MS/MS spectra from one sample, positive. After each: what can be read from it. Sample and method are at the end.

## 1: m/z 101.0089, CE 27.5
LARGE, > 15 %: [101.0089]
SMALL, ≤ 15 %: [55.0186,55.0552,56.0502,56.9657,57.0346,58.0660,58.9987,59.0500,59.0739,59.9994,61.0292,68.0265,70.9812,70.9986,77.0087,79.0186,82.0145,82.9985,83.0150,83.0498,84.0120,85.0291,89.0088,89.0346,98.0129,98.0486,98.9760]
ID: Neutral losses: H2O to 82.9985, CH2O to 70.9986, C2H2O to 58.9987.

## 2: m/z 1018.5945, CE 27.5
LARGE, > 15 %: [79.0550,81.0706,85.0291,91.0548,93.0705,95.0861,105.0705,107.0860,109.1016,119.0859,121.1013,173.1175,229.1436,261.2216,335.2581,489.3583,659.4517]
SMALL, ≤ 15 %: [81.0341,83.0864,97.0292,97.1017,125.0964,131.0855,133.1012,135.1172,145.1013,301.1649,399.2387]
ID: Tentative composition C51H88NO19+. (p = 0.63).
Assigned peaks: 659.4517 C39H63O8+; 489.3583 C30H49O5+; 399.2387 C21H35O7+; 335.2581 C21H35O3+; 301.1649 C15H25O6+; 261.2216 C18H29O+; 229.1436 C12H21O4+; 173.1175 C9H17O3+; 145.1013 C11H13+; 135.1172 C10H15+; 133.1012 C10H13+; 131.0855 C10H11+; 125.0964 C8H13O+; 121.1013 C9H13+; 119.0859 C9H11+; 109.1016 C8H13+; 107.0860 C8H11+; 105.0705 C8H9+; 97.1017 C7H13+; 97.0292 C5H5O2+; 95.0861 C7H11+; 93.0705 C7H9+; 91.0548 C7H7+; 85.0291 C4H5O2+; 83.0864 C6H11+; 81.0706 C6H9+; 81.0341 C5H5O+; 79.0550 C6H7+

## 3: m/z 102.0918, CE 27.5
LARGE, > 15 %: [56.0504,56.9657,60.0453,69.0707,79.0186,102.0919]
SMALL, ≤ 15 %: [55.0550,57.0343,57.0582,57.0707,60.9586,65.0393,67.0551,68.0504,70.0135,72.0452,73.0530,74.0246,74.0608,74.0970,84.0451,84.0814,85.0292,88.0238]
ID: Tentative composition C5H12NO+.

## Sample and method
Organism listed for the study: Phyllostachys edulis
MS platform: Q Exactive
Data set: Reference metabolome of Phyllostachys edulis, several tissues, redundant spectra removed
